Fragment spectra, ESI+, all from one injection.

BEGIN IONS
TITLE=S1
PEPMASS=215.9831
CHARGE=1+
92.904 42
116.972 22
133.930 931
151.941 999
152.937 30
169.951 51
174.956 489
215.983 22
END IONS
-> Likely inorganic or metal-containing ion. Retention 12.1 min.

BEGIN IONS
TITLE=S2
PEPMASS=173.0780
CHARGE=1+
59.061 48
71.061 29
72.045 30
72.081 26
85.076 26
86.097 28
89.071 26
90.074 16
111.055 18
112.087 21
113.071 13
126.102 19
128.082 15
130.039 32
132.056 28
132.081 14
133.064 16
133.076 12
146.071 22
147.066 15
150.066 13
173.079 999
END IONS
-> Low-mass fragments fit 128.082 C5H10N3O+, 113.071 C5H9N2O+, 112.087 C5H10N3+, 111.055 C5H7N2O+. Retention 12.0 min.

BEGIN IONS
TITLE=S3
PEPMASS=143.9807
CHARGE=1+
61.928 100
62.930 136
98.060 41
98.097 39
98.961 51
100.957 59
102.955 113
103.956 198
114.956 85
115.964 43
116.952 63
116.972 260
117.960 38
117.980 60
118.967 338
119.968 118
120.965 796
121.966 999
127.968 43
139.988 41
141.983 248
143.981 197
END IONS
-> Likely inorganic or metal-containing ion. Retention 12.1 min.

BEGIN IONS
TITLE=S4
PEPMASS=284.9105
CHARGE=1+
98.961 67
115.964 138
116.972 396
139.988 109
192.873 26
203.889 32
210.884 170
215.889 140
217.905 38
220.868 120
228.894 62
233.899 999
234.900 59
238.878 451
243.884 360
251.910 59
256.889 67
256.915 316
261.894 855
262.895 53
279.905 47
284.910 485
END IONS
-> Likely inorganic or metal-containing ion. Retention 12.1 min.

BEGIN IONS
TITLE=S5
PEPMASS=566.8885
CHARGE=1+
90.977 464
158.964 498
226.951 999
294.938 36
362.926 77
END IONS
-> Likely inorganic or metal-containing ion. Retention 12.1 min.

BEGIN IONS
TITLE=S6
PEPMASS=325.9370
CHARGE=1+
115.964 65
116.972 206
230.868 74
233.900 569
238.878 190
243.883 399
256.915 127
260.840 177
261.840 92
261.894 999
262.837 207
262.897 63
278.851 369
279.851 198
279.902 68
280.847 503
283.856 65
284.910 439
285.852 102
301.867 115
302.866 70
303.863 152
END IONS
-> Likely inorganic or metal-containing ion. Retention 12.1 min.

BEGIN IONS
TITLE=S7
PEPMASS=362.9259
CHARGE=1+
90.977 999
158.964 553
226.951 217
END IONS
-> Likely inorganic or metal-containing ion. Retention 12.1 min.

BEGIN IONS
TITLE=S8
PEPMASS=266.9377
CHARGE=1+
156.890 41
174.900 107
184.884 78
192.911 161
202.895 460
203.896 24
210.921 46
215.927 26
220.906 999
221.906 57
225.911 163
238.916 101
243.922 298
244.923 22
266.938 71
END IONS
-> Likely inorganic or metal-containing ion. Retention 12.2 min.

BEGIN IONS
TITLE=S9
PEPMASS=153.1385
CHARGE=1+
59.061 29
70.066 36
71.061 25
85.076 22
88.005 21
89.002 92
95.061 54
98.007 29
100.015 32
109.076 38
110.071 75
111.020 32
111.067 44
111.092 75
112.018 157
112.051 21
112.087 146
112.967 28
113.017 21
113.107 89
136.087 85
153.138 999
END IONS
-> Composition C9H17N2+; not identified further. This scan alone may not settle the call. Retention 12.1 min.

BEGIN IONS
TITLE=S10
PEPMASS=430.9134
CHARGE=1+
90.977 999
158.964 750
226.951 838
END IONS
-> Reads as salt cluster ion (C6H6O12Na7+). Retention 12.1 min.

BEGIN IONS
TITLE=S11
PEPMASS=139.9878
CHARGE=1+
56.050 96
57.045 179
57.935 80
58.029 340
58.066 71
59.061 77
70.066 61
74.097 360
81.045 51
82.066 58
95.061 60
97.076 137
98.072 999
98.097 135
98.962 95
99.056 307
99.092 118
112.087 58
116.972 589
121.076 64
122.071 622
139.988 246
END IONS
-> Likely inorganic or metal-containing ion. This scan alone may not settle the call. Retention 12.0 min.

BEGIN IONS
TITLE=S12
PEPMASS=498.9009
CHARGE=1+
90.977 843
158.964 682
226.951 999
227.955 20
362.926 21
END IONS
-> Reads as salt cluster ion (C7H3O10F6Na6+). Retention 12.1 min.

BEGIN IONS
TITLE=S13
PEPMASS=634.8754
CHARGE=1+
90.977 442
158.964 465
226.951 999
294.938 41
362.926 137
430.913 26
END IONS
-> Likely inorganic or metal-containing ion. Retention 12.1 min.

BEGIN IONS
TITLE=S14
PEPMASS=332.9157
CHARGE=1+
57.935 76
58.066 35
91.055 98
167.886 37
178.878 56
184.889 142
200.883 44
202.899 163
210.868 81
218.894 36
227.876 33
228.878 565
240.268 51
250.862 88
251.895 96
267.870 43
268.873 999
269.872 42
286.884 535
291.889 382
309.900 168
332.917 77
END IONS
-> Likely inorganic or metal-containing ion. Retention 12.1 min.

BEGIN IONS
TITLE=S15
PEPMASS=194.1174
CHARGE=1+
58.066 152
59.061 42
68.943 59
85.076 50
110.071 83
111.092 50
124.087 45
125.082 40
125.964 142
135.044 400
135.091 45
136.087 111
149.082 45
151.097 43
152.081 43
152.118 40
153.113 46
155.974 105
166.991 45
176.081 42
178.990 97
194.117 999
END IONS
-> Ion C11H16NO2+, likely [M+H]+ of C11H15NO2; structure open. Retention 12.1 min.

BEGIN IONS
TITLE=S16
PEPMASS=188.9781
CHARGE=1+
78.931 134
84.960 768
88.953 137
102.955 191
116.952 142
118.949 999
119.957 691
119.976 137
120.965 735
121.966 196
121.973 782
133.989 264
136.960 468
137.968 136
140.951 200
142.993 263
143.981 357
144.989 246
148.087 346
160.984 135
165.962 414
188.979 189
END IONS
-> Likely inorganic or metal-containing ion. Retention 12.2 min.

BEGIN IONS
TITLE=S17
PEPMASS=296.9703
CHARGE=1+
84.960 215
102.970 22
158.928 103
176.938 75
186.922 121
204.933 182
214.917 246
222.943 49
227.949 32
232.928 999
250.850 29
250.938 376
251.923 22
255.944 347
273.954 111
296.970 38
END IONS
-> Likely inorganic or metal-containing ion. Retention 12.2 min.

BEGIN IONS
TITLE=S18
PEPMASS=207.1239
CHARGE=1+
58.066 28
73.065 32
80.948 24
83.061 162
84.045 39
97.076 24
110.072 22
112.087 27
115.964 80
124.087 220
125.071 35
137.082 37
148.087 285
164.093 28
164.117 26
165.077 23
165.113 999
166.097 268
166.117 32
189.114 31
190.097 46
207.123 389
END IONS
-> Ion C10H15N4O+, likely [M+H]+ of C10H14N4O; structure open. Retention 12.0 min.
Assigned peaks: 83.061: C4H7N2+; 124.087: C6H10N3+; 148.087: C8H10N3+; 165.113: C8H13N4+; 166.097: C8H12N3O+; 207.123: precursor

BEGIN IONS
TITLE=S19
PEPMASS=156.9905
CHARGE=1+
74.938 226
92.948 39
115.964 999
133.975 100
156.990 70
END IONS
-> Likely inorganic or metal-containing ion. Retention 12.1 min.

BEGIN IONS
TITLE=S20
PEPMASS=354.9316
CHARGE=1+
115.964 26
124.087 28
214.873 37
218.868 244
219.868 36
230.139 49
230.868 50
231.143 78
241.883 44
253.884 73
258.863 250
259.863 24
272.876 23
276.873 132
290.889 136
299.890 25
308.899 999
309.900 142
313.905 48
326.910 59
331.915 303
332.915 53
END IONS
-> Likely inorganic or metal-containing ion. Retention 12.1 min.

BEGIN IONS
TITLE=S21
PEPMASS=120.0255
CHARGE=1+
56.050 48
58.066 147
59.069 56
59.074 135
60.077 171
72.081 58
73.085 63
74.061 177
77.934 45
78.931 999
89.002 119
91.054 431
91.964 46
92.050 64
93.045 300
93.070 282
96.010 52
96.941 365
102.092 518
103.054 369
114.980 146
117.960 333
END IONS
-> No annotation. Retention 12.1 min.

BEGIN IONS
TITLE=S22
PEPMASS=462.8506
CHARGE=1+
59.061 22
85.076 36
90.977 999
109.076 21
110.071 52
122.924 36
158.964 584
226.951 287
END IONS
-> Reads as salt cluster ion (C4H8O10Cl2Na6K+). Retention 12.1 min.

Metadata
Acquired on: Q Exactive
Method: C18 positive ESI Q Exactive Plus
Run type: standard
Data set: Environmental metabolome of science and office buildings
Tags: built environment
